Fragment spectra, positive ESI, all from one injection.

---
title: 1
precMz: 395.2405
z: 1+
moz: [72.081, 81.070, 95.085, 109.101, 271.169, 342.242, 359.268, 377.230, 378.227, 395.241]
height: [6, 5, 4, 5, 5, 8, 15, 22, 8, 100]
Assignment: Precursor loses H2O to 377.230. Low-mass fragments fit 109.101 C8H13+, 95.085 C7H11+, 81.070 C6H9+, 72.081 C4H10N+. Eluted at 3.6 min.

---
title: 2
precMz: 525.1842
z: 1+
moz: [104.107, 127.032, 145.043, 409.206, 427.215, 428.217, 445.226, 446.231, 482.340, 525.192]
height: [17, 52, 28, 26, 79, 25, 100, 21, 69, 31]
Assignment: Precursor loses SO3 to 445.226. Low-mass fragments fit 104.107 C5H14NO+. Commonly read as 104.107 (choline), though other structures fit. Eluted at 3.6 min.

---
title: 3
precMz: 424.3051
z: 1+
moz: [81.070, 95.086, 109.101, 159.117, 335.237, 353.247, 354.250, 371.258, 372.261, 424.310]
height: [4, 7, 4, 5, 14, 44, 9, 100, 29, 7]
ann: ["C6H9+", "C7H11+", "C8H13+", "C12H15+", "C24H31O+ (H11NO4 lost)", "C24H33O2+ (H9NO3 lost)", null, "C24H35O3+ (2 H2O + NH3 lost)", null, "C24H42NO5+ precursor"]
Assignment: [M+NH4]+ of C24H38O5; probably 3-Dehydrocholic acid, CC(CCC(=O)O)C1CCC2C3C(O)CC4CC(=O)CCC4(C)C3CC(O)C12C or a near isomer. Likely class: Steroids and steroid derivatives. Eluted at 3.6 min.
Ranked candidates for C24H38O5 [M+NH4]+: 3-Dehydrocholic acid, CC(CCC(=O)O)C1CCC2C3C(O)CC4CC(=O)CCC4(C)C3CC(O)C12C, p=0.39; not listed, p=0.61

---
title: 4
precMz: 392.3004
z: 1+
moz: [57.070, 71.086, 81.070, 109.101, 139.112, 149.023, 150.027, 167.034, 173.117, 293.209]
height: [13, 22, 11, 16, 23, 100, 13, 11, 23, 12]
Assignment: Low-mass fragments fit 109.101 C8H13+, 81.070 C6H9+, 71.086 C5H11+, 57.070 C4H9+. Eluted at 3.7 min.

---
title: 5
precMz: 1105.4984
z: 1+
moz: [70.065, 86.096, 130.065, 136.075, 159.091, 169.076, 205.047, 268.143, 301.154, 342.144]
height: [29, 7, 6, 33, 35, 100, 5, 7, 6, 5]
ann: ["C4H8N+", "C5H12N+", "C9H8N+", "C8H10NO+", "C10H11N2+", "C11H9N2+", null, "C16H18N3O+", null, null]
Assignment: Ion formula probably C55H69N12O13+. This scan alone may not settle the call. Eluted at 3.7 min.

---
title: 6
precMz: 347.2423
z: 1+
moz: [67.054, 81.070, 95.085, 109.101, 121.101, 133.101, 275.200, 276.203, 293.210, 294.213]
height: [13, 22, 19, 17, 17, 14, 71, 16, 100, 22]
ann: ["C5H7+", "C6H9+", "C7H11+", "C8H13+", "C9H13+", "C10H13+", "C18H27O2+ (H8O4 lost)", null, "C18H29O3+ (3 H2O lost)", null]
Assignment: Likely formula C18H34O6 ([M+H]+, ion C18H35O6+). Likely class: Fatty Acyls. Eluted at 3.7 min.
Ranked candidates for C18H34O6 [M+H]+: Phloionic acid, O=C(O)CCCCCCCC(O)C(O)CCCCCCCC(=O)O, p=0.30; not listed, p=0.70

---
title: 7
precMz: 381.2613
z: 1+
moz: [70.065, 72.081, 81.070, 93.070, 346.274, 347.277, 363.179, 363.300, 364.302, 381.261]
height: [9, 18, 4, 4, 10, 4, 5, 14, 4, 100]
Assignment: Low-mass fragments fit 93.070 C7H9+, 81.070 C6H9+, 72.081 C4H10N+, 70.065 C4H8N+. Commonly read as 70.065 (proline immonium), though other structures fit. Eluted at 3.7 min.

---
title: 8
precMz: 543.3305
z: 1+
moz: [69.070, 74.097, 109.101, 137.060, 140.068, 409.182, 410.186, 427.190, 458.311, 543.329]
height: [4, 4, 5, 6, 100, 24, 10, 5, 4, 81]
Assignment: The ion is C30H48NaO7+. This ion alone may not settle the call. Much of the strong signal is not assigned to this ion. Eluted at 3.7 min.

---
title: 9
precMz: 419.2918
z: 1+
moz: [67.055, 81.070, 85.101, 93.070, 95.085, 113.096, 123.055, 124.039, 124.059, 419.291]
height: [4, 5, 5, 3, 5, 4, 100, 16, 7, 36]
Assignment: Ion formula probably C29H39O2+. May be an in-source fragment. Much of the strong signal is not assigned to this ion. Eluted at 3.7 min.

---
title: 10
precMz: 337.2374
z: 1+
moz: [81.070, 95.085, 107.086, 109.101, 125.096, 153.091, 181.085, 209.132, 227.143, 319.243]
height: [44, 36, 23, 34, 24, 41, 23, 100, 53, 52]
ann: ["C6H9+", "C7H11+", "C8H11+", "C8H13+", "C8H13O+", "C9H13O2+", "C10H13O3+", null, null, null]
Assignment: The ion is C20H33O4+. This scan alone may not settle the call. Eluted at 3.7 min.

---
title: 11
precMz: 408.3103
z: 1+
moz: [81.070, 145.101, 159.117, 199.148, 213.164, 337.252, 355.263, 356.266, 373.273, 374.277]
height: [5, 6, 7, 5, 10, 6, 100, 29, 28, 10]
ann: ["C6H9+", "C11H13+", "C12H15+", "C15H19+", "C16H21+", "C24H33O+ (H9NO3 lost)", "C24H35O2+ (2 H2O + NH3 lost)", null, "C24H37O3+ (H2O + NH3 lost)", null]
Assignment: Tentatively 7alpha-hydroxy-3-oxo-5beta-cholan-24-oate, CC(CCC(=O)O)C1CCC2C3C(O)CC4CC(=O)CCC4(C)C3CCC12C or a related isomer (C24H38O4, [M+NH4]+). Likely class: Steroids and steroid derivatives. Eluted at 3.7 min.
Ranked candidates for C24H38O4 [M+NH4]+: Apocholic acid, CC(CCC(=O)O)C1CCC2=C3CCC4CC(O)CCC4(C)C3CC(O)C21C, p=0.30; 7alpha-hydroxy-3-oxo-5beta-cholan-24-oate, CC(CCC(=O)O)C1CCC2C3C(O)CC4CC(=O)CCC4(C)C3CCC12C, p=0.12; not listed, p=0.58

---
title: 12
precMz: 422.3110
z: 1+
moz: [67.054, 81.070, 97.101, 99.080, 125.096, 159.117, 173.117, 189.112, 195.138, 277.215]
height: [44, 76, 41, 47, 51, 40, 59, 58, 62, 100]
ann: ["C5H7+", "C6H9+", "C7H13+", "C6H11O+", "C8H13O+", "C12H15+", "C9H17O3+", "C9H17O4+", "C12H19O2+", "C18H29O2+"]
Assignment: Probably MG 18:1;O3, C21H40O7, as [M+NH4]+. Eluted at 3.7 min.

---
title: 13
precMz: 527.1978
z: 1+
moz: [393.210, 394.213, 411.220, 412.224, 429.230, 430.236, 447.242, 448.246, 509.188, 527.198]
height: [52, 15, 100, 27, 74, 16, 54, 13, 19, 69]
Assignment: Precursor loses H2O to 509.188, SO3 to 447.242. Tentative formulas, best first: C23H35N4O6S2+ (92% of fragment height). Eluted at 3.7 min.

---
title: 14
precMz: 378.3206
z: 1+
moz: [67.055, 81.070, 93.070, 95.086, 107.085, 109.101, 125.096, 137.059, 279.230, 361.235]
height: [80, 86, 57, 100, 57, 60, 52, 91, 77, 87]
ann: ["C5H7+", "C6H9+", "C7H9+", "C7H11+", "C8H11+", "C8H13+", "C8H13O+", "C8H9O2+", "C18H31O2+ (C2H13NO3 lost)", null]
Assignment: Ion formula probably C20H44NO5+. This scan alone may not settle the call. Eluted at 3.8 min.

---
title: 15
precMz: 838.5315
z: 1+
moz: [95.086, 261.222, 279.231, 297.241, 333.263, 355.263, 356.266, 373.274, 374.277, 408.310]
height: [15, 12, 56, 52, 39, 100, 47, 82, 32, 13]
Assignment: Low-mass fragments fit 95.086 C7H11+. Eluted at 3.8 min.

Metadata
Sample origin: Mus musculus
Acquired on: Q Exactive
Material: feces
Method: C18 UHPLC, Q Exactive, positive mode
Strain: C57BL/6N
Study: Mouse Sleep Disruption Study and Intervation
